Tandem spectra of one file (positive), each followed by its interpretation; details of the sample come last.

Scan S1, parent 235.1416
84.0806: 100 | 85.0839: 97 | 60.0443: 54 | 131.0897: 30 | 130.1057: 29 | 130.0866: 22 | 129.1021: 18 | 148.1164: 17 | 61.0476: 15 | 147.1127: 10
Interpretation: By mass alone: 147.1127 C6H15N2O2+, 130.0866 C6H12NO2+, 129.1021 C6H13N2O+, 84.0806 C5H10N+, 60.0443 C2H6NO+. Commonly read as 84.0806 (lysine or pipecolate immonium), though other structures fit. No confident formula. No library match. The spectrum may be mixed. tR 14.6 min. CE 50.

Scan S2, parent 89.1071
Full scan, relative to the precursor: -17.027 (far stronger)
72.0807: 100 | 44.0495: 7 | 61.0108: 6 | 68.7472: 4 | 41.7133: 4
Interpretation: [M+H]+ of C4H12N2; best candidate, uncertain: Putrescine, NCCCCN. Class: Organonitrogen compounds. Estimated probability 0.66. tR 14.6 min. CE 50.
Annotated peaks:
- 72.0807 C4H10N+
- 44.0495 C2H6N+
Ranked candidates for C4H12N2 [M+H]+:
- Putrescine, NCCCCN, p=66%
- N-Ethylethylenediamine, CCNCCN, p=11%
- something else, p=23%

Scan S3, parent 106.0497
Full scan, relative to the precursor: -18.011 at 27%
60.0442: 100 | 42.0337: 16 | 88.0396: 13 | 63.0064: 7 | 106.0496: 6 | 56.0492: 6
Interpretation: Likely SERINE, NC(CO)C(=O)O (C3H7NO3, [M+H]+). Estimated probability 0.72. tR 14.6 min. CE 50.
Annotated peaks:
- 106.0496 precursor
- 88.0396 C3H6NO2+
- 60.0442 C2H6NO+
- 42.0337 C2H4N+
Ranked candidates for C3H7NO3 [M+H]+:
- SERINE, NC(CO)C(=O)O, p=72%
- something else, p=28%

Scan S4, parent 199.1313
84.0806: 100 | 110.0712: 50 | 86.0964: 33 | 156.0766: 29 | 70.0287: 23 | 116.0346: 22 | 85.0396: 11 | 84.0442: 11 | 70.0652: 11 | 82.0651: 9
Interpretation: Reads as multiply charged ion. This ion alone may not settle the call. Estimated probability 0.90. tR 14.6 min. CE 50.

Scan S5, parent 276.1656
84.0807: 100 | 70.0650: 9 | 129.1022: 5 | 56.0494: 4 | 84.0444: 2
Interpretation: By mass alone: 70.0650 C4H8N+. No confident formula. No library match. The spectrum may be mixed. tR 14.7 min. CE 50.

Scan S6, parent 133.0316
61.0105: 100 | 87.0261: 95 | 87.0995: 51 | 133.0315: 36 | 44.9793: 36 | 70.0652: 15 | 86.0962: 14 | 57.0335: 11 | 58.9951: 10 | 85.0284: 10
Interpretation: Losses from the precursor: CH2O2 to 87.0261. By mass alone: 85.0284 C4H5O2+, 57.0335 C3H5O+. No confident formula. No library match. The spectrum may be mixed. tR 14.7 min. CE 50.

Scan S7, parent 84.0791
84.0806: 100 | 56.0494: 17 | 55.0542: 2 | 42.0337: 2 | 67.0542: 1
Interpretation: C5H10N+; most likely C5H9N as [M+H]+. No structure assigned. Estimated probability 0.87. tR 14.6 min. CE 50.
Annotated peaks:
- 84.0806 precursor
- 67.0542 C5H7+
- 56.0494 C3H6N+
- 55.0542 C4H7+
- 42.0337 C2H4N+
Ranked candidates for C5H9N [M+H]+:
- Pentanenitrile, CCCCC#N, p=11%
- 2-ethyl-3-methyl-2H-azirine, CCC1N=C1C, p=5%
- 2-Methylbutyronitrile, CCC(C)C#N, p=5%
- something else, p=79%

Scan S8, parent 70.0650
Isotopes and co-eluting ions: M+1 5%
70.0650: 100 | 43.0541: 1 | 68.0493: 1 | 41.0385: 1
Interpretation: Composition C4H8N+; not identified further. Possibly formed in the source. Estimated probability 0.99. tR 14.6 min. CE 50.
Annotated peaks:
- 70.0650 precursor
- 43.0541 C3H7+
- 41.0385 C3H5+

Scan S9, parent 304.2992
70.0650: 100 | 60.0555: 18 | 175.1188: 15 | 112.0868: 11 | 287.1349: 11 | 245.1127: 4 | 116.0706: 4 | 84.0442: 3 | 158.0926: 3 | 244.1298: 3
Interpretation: [M]+ of C21H38N; a weak lead is Benzododecinium, CCCCCCCCCCCC[N+](C)(C)Cc1ccccc1 or something close to it. Estimated probability 0.68. The spectrum may be mixed. tR 14.6 min. CE 50.
Annotated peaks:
- 70.0650 C4H8N+
Ranked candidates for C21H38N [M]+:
- Benzododecinium, CCCCCCCCCCCC[N+](C)(C)Cc1ccccc1, p=68%
- something else, p=32%

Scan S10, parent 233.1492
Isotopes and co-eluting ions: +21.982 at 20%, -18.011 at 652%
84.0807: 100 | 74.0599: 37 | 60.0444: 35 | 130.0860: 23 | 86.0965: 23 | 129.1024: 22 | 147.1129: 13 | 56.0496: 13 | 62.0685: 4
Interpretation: By mass alone: 147.1129 C6H15N2O2+, 130.0860 C6H12NO2+, 129.1024 C6H13N2O+, 86.0965 C5H12N+, 84.0807 C5H10N+, 74.0599 C3H8NO+, 60.0444 C2H6NO+, 56.0496 C3H6N+. Commonly read as 86.0965 (leucine or isoleucine immonium), 84.0807 (lysine or pipecolate immonium), though other structures fit. No confident formula. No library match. tR 14.6 min. CE 50.

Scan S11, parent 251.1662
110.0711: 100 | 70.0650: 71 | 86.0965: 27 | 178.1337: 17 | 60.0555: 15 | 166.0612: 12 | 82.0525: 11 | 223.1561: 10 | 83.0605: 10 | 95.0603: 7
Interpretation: No confident formula. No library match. The spectrum may be mixed. tR 14.5 min. CE 50.

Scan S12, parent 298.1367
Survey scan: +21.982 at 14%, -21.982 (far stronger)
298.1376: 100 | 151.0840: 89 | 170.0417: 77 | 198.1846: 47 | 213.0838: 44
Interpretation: Best ion formula, uncertain: C11H21N3NaO5+. A better scan would help confirm this. Estimated probability 0.83. tR 14.6 min. CE 50.
Annotated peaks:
- 298.1376 precursor
- 213.0838 C7H14N2NaO4+
- 170.0417 C5H9NNaO4+
- 151.0840 C6H12N2NaO+

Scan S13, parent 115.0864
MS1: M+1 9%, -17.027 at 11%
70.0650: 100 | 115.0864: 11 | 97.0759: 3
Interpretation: Composition C5H11N2O+; not identified further. Class: Carboxylic acids and derivatives. Estimated probability 1.00. tR 14.7 min. CE 50.
Annotated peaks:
- 115.0864 precursor
- 70.0650 C4H8N+
Ranked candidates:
- 3-aminopiperidin-2-one, NC1CCCNC1=O as [M+H]+, p=27%
- Ornithine, NCCCC(N)C(=O)O as [M+H-H2O]+, p=27%
- prolinamide, NC(=O)C1CCCN1 as [M+H]+, p=7%
- something else, p=39%

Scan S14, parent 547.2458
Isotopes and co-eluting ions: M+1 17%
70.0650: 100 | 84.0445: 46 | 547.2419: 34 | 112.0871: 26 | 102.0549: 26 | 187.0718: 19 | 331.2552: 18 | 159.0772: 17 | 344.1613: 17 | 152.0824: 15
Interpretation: C20H35N8O10+; most likely C20H34N8O10 as [M+H]+. No structure assigned. Estimated probability 0.89. tR 14.6 min. CE 50.
Annotated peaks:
- 547.2419 precursor
- 331.2552 C13H31N8O2+
- 159.0772 C6H11N2O3+
- 152.0824 C7H10N3O+
- 112.0871 C5H10N3+
- 102.0549 C4H8NO2+
- 84.0445 C4H6NO+
- 70.0650 C4H8N+

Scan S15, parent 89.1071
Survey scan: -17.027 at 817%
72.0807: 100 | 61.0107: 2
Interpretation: [M+H]+ of C4H12N2; best candidate, uncertain: Putrescine, NCCCCN. Estimated probability 0.66. tR 14.6 min. CE 50.
Annotated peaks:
- 72.0807 C4H10N+
Ranked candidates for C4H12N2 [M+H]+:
- Putrescine, NCCCCN, p=66%
- N-Ethylethylenediamine, CCNCCN, p=11%
- something else, p=23%

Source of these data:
MS platform: Thermo Orbitrap Exploris 240
Run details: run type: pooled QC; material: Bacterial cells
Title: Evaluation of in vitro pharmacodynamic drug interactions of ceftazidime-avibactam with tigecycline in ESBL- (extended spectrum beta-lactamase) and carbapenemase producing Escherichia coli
